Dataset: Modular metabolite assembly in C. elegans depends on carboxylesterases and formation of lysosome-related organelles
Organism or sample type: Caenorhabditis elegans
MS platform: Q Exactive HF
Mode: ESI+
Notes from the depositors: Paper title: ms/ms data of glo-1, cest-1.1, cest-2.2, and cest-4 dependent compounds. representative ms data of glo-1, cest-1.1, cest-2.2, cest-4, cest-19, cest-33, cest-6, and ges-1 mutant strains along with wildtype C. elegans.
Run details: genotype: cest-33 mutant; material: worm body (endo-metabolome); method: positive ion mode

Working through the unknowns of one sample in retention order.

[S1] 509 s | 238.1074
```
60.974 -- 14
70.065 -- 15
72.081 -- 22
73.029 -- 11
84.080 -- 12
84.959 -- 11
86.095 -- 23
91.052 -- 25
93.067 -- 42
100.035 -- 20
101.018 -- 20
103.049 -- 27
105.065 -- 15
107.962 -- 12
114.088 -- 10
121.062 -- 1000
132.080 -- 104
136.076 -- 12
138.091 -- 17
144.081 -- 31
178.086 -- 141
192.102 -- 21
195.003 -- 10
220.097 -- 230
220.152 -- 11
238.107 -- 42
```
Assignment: Ion formula probably C12H16NO4+. This spectrum alone may not be enough to confirm it. Much of the strong signal is not assigned to this ion.

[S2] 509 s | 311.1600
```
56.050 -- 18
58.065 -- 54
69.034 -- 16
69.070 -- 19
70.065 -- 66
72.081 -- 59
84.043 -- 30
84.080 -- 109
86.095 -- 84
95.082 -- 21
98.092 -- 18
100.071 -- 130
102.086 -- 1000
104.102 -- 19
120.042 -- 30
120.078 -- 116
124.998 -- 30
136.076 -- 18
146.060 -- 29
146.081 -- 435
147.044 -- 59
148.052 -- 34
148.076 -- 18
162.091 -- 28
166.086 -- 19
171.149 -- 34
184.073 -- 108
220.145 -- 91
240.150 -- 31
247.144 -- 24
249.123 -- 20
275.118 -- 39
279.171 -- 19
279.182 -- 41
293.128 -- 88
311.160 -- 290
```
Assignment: Ion formula probably C15H23N2O5+. This spectrum alone may not be enough to confirm it.

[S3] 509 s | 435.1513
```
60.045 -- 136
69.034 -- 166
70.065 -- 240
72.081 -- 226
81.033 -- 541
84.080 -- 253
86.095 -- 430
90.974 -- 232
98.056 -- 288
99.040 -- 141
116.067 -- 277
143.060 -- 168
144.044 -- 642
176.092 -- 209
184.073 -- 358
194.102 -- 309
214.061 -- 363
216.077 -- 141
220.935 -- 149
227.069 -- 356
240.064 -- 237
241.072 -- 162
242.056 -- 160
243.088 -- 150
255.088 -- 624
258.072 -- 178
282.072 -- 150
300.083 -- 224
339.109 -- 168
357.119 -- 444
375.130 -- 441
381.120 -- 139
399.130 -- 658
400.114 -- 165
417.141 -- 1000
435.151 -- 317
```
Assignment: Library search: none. Formula: undetermined. By mass alone: 81.033 C5H5O+.

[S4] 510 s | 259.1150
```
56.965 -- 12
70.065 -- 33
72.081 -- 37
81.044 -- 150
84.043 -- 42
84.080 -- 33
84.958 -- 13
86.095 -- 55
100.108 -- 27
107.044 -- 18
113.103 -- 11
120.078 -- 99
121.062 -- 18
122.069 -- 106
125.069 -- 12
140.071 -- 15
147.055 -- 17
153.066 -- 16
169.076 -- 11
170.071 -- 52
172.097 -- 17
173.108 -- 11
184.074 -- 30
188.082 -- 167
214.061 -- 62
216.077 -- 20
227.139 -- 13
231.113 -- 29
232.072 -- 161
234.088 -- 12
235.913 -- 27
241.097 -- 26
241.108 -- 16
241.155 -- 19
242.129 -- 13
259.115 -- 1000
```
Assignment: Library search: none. Formula: undetermined. By mass alone: 81.044 C4H5N2+.

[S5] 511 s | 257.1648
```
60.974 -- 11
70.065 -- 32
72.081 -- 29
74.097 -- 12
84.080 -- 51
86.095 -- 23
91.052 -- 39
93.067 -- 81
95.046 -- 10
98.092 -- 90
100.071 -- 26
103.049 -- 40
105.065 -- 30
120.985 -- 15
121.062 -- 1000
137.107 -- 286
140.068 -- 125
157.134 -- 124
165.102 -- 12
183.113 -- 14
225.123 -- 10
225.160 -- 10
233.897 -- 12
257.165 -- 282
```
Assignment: Ion formula probably C16H21N2O+. This ion alone may not settle the call. Much of the strong signal is not assigned to this ion.

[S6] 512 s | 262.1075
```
61.029 -- 38
69.034 -- 63 [C4H5O+ loss of C10H11NO3]
70.065 -- 31
71.013 -- 28
81.033 -- 43 [C5H5O+ loss of C9H11NO3]
85.027 -- 109 [C4H5O2+ loss of C10H11NO2]
86.095 -- 26
97.024 -- 76
99.040 -- 29
117.054 -- 31
118.062 -- 176
129.068 -- 32
130.064 -- 1000 [C9H8N+ loss of C5H8O4]
132.080 -- 129 [C9H10N+ loss of C5H6O4]
144.081 -- 46
146.060 -- 52
154.065 -- 29
156.081 -- 109
158.060 -- 403
168.081 -- 99
170.060 -- 82
170.096 -- 59
172.076 -- 107
180.081 -- 42
184.076 -- 223
185.084 -- 21
186.091 -- 26
196.076 -- 40
198.091 -- 87
202.086 -- 108
208.076 -- 27
214.086 -- 40
216.102 -- 25
226.086 -- 80
244.097 -- 343
262.107 -- 134 [precursor]
```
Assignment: Ion formula probably C14H16NO4+. A better scan would help confirm this. (p = 0.86)

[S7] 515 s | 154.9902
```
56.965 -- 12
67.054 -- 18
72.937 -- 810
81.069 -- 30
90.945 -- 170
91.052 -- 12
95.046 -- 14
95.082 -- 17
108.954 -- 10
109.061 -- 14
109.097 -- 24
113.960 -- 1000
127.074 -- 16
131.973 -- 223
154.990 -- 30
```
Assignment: Likely inorganic or metal-containing ion. (p = 0.80)

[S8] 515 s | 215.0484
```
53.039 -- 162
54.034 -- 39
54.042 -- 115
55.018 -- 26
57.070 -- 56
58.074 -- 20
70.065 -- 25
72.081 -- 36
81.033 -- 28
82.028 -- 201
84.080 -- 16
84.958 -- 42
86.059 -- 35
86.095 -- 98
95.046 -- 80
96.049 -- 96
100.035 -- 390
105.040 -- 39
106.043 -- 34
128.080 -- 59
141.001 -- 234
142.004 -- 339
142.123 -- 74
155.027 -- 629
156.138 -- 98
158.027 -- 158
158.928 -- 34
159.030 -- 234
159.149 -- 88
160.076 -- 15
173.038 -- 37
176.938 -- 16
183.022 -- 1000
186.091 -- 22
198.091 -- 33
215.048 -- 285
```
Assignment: Ion formula probably C8H11N2O3S+. This spectrum alone may not be enough to confirm it.

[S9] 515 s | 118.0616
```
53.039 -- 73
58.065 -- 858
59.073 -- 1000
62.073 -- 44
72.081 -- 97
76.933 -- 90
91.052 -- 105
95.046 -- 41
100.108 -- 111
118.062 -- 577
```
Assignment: Ion formula probably C3H8N3O2+. This spectrum alone may not be enough to confirm it.

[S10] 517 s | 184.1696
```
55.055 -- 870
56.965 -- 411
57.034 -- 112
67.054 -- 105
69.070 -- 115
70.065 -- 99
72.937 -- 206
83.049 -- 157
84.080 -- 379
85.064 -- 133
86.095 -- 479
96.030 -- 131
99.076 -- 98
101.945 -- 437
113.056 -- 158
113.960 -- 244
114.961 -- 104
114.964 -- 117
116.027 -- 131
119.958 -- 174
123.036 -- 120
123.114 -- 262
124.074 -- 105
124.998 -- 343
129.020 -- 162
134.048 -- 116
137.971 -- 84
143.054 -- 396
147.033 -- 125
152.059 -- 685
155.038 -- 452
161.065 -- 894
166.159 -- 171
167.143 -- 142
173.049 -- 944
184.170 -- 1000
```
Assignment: The ion is C11H22NO+. Much of the strong signal is not assigned to this ion.

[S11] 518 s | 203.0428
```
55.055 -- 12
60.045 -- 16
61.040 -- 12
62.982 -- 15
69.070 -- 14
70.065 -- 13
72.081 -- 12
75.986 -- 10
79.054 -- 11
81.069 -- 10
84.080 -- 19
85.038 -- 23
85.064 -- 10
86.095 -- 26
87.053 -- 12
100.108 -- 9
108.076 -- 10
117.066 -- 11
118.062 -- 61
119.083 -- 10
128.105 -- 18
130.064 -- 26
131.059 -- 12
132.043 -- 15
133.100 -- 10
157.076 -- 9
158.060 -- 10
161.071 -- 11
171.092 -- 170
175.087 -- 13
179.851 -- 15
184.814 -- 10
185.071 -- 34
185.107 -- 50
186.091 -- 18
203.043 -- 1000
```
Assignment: The ion is C8H8N2NaO3+. This ion alone may not settle the call.

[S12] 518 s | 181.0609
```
54.947 -- 12
70.065 -- 16
70.942 -- 32
81.069 -- 12
84.080 -- 22
84.958 -- 11
88.950 -- 15
92.047 -- 25
93.067 -- 15
98.971 -- 11
104.008 -- 25
111.964 -- 71
116.968 -- 31
116.982 -- 12
120.078 -- 84
121.037 -- 12
121.081 -- 295
122.021 -- 41
122.065 -- 15
123.078 -- 13
125.069 -- 22
129.978 -- 16
135.079 -- 17
135.091 -- 129
136.099 -- 27
139.050 -- 15
139.075 -- 11
139.963 -- 22
140.034 -- 1000 [C6H6NO3+ loss of C2H3N]
140.068 -- 14
157.974 -- 19
163.050 -- 18
163.087 -- 71
163.112 -- 16
167.045 -- 274
181.061 -- 335 [precursor]
```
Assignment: The ion is C8H9N2O3+. A better scan would help confirm this. (p = 0.98)

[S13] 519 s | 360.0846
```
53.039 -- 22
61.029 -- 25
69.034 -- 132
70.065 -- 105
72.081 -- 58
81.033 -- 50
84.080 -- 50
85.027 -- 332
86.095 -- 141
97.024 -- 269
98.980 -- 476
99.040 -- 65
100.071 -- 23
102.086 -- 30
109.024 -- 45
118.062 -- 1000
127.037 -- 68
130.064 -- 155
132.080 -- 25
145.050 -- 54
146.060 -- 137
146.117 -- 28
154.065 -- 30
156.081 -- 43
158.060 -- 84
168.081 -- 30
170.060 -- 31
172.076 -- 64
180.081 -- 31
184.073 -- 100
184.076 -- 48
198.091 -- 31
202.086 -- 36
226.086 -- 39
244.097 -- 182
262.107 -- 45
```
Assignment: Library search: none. Formula: undetermined. By mass alone: 145.050 C7H5N4+, 130.064 C9H8N+. Commonly read as 130.064 (indole methylene), though other structures fit.

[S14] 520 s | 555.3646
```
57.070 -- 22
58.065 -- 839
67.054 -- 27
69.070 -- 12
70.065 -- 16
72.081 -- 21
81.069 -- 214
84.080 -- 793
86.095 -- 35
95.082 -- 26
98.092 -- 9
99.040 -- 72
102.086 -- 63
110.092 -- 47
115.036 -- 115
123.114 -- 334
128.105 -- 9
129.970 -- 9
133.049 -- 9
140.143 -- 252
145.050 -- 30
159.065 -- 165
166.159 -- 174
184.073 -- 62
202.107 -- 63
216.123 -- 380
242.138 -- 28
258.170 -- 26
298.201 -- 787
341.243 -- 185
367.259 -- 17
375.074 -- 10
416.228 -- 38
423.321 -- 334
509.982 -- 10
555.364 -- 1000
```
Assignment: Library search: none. Formula: undetermined. By mass alone: 159.065 C8H7N4+, 81.069 C6H9+.

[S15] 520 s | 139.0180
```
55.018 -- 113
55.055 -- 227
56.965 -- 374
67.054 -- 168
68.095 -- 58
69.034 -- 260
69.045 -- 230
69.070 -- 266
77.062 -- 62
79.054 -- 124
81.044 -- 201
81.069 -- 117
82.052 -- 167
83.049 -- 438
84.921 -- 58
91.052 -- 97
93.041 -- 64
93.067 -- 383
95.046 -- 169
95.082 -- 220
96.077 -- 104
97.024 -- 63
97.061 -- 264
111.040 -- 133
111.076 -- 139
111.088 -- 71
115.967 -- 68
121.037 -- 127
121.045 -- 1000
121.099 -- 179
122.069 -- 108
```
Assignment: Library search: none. Formula: undetermined.

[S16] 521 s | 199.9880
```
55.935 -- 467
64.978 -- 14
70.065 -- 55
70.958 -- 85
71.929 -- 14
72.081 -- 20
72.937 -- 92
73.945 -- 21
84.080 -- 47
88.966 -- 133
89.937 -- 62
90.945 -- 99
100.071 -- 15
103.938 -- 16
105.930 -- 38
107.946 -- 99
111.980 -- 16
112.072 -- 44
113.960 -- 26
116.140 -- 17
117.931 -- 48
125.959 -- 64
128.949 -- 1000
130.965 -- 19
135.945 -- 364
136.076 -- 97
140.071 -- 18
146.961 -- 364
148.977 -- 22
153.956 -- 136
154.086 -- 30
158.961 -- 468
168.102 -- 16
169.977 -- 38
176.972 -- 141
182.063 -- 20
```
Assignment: Likely inorganic or metal-containing ion. (p = 0.80)
